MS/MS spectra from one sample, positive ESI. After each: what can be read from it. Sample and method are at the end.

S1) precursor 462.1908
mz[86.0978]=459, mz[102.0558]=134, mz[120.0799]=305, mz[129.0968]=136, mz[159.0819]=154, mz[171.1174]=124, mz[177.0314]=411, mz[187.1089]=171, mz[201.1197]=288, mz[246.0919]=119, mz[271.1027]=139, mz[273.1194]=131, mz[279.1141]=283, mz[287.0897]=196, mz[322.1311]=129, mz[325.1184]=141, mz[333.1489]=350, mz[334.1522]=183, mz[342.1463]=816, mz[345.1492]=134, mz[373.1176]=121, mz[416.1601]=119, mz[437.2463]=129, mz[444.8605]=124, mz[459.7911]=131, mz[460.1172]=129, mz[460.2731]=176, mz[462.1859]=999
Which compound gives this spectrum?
Losses from the precursor: C5H7NO3 to 333.1489. Small ions: 171.1174 C13H15+, 102.0558 C4H8NO2+. No confident formula. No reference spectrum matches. Eluted at 4.8 min.

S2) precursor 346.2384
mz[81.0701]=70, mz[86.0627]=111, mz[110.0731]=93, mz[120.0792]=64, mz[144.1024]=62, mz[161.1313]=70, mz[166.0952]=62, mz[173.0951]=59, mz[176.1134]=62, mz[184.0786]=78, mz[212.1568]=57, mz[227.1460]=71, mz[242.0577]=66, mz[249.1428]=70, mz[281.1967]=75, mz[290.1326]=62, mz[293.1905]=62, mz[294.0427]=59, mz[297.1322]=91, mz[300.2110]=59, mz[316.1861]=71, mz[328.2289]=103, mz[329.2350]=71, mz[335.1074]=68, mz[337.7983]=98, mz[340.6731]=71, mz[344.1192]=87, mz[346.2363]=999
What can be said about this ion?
Tentative composition C21H32NO3+. Eluted at 4.9 min.

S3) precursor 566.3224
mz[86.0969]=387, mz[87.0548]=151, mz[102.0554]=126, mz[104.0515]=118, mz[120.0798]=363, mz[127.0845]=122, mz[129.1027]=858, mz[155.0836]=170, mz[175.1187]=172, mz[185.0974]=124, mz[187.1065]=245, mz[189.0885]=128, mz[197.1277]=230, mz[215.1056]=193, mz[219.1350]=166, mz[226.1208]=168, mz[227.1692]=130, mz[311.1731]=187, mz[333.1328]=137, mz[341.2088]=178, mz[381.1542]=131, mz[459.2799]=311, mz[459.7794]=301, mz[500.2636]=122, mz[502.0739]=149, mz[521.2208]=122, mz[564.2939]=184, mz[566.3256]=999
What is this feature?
Small ions: 129.1027 C6H13N2O+, 102.0554 C4H8NO2+, 87.0548 C3H7N2O+, 86.0969 C5H12N+. Commonly read as 86.0969 (leucine or isoleucine immonium), though other structures fit. No confident formula. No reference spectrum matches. Eluted at 5.0 min.

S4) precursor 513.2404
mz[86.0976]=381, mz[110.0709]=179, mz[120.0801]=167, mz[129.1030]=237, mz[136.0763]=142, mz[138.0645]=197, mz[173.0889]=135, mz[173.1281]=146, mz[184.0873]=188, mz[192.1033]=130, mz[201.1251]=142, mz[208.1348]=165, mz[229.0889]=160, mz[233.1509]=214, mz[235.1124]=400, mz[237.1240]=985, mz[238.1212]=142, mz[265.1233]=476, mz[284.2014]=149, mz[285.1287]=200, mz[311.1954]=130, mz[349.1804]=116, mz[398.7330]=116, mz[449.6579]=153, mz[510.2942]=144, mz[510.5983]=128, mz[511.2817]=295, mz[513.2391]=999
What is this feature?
Small ions: 136.0763 C8H10NO+, 129.1030 C6H13N2O+, 110.0709 C5H8N3+. Commonly read as 110.0709 (histidine immonium), though other structures fit. No confident formula. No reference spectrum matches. Eluted at 5.0 min.

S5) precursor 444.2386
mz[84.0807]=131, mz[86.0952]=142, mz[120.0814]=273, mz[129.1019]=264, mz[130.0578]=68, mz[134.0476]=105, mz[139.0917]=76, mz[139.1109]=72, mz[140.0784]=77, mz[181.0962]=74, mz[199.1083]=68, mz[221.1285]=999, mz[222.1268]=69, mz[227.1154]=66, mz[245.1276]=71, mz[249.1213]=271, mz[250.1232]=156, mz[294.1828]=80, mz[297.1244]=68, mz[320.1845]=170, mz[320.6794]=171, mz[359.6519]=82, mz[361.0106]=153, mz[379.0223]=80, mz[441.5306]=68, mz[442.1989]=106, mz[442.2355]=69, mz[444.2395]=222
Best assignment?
Small ions: 120.0814 C8H10N+, 84.0807 C5H10N+. Commonly read as 120.0814 (phenylalanine immonium), though other structures fit. No confident formula. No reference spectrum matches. Eluted at 5.1 min.

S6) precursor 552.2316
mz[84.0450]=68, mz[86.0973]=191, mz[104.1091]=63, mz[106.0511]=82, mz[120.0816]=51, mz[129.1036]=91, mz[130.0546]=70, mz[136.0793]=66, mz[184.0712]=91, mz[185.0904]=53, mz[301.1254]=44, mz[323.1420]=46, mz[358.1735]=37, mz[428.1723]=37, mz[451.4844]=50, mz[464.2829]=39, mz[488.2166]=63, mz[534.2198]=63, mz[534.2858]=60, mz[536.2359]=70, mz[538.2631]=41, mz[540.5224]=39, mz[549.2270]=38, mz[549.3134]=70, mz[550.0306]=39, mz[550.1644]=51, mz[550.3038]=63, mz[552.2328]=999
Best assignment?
Losses from the precursor: H2O to 534.2198, CH2O2 + H2O to 488.2166. Small ions: 120.0816 C8H10N+, 86.0973 C5H12N+, 84.0450 C4H6NO+. Commonly read as 120.0816 (phenylalanine immonium), 84.0450 (glutamate or glutamine fragment), though other structures fit. No confident formula. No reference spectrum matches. Eluted at 5.6 min.

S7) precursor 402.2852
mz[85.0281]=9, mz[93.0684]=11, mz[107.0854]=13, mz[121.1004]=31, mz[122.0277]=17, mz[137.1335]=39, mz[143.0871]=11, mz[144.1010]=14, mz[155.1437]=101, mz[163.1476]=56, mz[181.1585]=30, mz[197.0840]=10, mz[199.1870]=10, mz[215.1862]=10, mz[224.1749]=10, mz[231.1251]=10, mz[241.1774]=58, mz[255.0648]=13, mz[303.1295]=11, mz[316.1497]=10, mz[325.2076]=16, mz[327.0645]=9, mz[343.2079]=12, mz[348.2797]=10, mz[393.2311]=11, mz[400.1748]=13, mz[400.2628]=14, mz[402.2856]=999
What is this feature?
Small ions: 163.1476 C12H19+, 155.1437 C10H19O+, 107.0854 C8H11+, 85.0281 C4H5O2+. No confident formula. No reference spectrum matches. Eluted at 6.0 min.

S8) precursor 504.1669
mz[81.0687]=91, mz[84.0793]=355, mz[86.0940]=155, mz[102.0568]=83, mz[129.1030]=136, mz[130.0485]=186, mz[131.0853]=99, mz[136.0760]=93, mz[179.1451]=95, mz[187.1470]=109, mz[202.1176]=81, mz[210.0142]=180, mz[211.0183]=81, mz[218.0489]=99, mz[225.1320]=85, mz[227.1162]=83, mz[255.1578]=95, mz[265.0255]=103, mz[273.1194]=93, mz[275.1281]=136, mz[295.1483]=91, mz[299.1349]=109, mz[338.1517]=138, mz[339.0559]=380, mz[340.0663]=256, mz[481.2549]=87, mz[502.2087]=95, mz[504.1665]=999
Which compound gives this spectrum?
Small ions: 136.0760 C8H10NO+, 131.0853 C10H11+, 129.1030 C6H13N2O+. Commonly read as 136.0760 (tyrosine immonium), though other structures fit. No confident formula. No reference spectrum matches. Eluted at 6.0 min.

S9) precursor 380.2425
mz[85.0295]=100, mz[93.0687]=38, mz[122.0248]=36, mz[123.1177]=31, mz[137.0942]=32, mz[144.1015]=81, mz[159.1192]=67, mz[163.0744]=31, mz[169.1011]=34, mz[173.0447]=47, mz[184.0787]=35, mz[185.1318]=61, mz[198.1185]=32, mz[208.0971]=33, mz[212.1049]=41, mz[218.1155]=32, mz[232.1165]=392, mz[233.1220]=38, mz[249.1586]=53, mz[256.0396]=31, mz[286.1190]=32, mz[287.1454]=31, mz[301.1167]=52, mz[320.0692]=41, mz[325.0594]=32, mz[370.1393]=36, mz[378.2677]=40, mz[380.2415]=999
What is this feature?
Small ions: 169.1011 C13H13+, 123.1177 C9H15+. No confident formula. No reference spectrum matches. Eluted at 6.1 min.

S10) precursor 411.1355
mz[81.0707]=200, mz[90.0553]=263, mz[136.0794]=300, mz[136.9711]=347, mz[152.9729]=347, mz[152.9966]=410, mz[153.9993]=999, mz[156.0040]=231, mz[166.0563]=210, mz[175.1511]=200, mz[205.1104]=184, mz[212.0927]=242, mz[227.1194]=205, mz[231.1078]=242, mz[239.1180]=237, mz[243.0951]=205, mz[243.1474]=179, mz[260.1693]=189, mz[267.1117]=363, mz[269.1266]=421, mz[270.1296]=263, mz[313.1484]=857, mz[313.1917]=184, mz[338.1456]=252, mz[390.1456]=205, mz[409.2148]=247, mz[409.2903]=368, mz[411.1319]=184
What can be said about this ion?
Small ions: 90.0553 C3H8NO2+, 81.0707 C6H9+. No confident formula. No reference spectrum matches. Eluted at 6.1 min.

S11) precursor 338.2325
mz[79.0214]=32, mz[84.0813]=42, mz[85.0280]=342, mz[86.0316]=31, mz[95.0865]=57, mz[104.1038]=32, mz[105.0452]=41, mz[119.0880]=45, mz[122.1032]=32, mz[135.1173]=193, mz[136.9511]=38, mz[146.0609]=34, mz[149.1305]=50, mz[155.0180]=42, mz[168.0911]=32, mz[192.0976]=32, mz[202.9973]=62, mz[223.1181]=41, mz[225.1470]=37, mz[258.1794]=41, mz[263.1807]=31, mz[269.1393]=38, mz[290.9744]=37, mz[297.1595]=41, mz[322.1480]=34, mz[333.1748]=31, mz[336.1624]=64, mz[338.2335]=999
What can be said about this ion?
Tentative composition C19H32NO4+. Eluted at 6.2 min.
Annotated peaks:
  338.2335 C19H32NO4+ (precursor)
  146.0609 C9H8NO+
  135.1173 C10H15+
  95.0865 C7H11+
  85.0280 C4H5O2+
  84.0813 C5H10N+

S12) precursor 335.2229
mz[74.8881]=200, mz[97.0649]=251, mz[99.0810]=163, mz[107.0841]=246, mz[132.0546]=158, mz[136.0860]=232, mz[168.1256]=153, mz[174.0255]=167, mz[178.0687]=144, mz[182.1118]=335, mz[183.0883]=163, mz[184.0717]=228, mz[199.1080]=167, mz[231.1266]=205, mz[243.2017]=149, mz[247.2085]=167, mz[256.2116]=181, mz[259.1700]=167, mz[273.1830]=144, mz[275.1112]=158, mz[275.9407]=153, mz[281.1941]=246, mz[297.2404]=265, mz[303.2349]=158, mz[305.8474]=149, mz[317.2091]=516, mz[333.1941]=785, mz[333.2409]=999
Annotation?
Tentative composition C20H31O4+. Some main peaks are unassigned, so the spectrum may be mixed. Eluted at 6.3 min.

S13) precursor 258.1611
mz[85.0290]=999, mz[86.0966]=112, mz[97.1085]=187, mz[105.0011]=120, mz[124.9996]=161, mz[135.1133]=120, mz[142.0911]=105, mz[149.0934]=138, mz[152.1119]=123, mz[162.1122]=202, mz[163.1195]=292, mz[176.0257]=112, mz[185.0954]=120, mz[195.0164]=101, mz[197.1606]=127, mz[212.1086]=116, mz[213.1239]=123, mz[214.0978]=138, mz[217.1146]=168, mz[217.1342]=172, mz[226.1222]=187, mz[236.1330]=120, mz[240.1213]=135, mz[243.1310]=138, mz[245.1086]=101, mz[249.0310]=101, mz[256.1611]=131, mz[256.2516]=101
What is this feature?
Small ions: 135.1133 C5H15N2O2+, 86.0966 C5H12N+. No confident formula. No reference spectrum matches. Eluted at 6.4 min.

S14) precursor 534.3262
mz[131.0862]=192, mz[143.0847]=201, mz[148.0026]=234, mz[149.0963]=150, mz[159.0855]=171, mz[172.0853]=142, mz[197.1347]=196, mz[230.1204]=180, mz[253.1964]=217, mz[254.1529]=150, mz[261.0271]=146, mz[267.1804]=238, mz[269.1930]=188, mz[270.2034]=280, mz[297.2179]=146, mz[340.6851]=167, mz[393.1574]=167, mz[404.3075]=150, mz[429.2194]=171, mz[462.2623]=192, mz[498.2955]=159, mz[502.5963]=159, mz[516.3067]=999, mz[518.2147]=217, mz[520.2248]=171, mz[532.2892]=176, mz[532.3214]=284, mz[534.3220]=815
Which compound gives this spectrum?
Small ions: 149.0963 C10H13O+, 131.0862 C10H11+. No confident formula. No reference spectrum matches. Eluted at 6.4 min.

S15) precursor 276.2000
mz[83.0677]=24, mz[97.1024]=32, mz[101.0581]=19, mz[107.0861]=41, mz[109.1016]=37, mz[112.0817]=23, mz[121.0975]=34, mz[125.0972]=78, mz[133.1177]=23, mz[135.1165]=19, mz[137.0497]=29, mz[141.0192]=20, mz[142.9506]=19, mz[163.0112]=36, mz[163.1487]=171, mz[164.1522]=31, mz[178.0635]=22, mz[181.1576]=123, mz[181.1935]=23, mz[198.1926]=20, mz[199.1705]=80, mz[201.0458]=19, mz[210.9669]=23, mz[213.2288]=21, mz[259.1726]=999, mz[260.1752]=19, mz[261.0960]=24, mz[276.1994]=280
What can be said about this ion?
Losses from the precursor: NH3 to 259.1726. Tentative formulas, best first: C14H30NO2S+, score 0.24. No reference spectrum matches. Eluted at 6.6 min.

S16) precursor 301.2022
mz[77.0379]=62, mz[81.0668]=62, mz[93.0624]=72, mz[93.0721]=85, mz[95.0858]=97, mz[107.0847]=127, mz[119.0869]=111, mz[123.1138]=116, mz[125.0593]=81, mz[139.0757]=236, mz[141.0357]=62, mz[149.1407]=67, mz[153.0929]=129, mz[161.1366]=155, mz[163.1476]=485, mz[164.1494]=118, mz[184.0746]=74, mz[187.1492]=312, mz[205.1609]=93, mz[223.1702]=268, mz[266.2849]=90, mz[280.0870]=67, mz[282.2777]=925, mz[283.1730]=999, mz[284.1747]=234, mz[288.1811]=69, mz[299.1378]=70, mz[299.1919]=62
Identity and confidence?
Small ions: 163.1476 C12H19+, 95.0858 C7H11+, 77.0379 C6H5+. No confident formula. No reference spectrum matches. Eluted at 6.7 min.

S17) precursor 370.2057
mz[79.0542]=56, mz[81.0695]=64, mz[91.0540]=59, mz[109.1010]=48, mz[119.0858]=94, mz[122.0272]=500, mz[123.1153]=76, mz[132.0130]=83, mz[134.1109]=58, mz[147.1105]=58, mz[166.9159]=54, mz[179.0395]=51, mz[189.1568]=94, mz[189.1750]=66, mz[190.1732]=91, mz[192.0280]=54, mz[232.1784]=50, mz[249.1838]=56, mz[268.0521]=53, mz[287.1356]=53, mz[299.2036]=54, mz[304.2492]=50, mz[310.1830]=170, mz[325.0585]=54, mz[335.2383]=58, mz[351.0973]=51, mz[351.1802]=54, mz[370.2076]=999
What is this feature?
Small ions: 119.0858 C9H11+, 109.1010 C8H13+, 91.0540 C7H7+, 81.0695 C6H9+, 79.0542 C6H7+. No confident formula. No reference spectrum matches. Eluted at 6.8 min.

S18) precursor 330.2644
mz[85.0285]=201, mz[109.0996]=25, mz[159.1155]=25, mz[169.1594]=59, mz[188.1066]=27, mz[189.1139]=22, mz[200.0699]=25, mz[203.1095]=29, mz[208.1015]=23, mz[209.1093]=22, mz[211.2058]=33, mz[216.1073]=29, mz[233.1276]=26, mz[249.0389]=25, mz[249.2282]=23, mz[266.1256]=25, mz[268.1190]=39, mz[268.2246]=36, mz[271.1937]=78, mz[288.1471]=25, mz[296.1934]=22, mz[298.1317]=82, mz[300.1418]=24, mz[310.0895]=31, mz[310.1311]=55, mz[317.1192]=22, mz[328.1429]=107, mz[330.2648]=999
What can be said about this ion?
The ion is C18H36NO4+. Eluted at 6.9 min.

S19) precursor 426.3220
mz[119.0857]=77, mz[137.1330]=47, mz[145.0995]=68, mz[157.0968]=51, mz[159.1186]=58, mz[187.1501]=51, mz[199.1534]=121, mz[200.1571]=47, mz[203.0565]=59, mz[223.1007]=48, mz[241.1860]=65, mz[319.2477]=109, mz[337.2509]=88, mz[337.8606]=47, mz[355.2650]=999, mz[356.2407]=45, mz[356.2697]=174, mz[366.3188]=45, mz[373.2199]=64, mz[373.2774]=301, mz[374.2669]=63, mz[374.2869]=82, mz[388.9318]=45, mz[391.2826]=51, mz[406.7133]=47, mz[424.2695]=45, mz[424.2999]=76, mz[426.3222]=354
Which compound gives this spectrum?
Tentatively cholic acid, CC(CCC(=O)O)C1CCC2C3C(O)CC4CC(O)CCC4(C)C3CC(O)C12C or a related isomer (C24H40O5, [M+NH4]+). Eluted at 6.9 min.
Annotated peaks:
  426.3222 C24H44NO5+ (precursor)
  355.2650 C24H35O2+
  319.2477 C17H35O5+
  137.1330 C10H17+
  119.0857 C9H11+

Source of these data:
Instrument: maXis
Study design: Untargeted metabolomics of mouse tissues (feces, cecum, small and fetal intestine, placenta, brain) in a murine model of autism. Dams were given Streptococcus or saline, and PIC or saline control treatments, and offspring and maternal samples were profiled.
Sample: run type: pooled QC
Dataset: CalTech murine model autism study
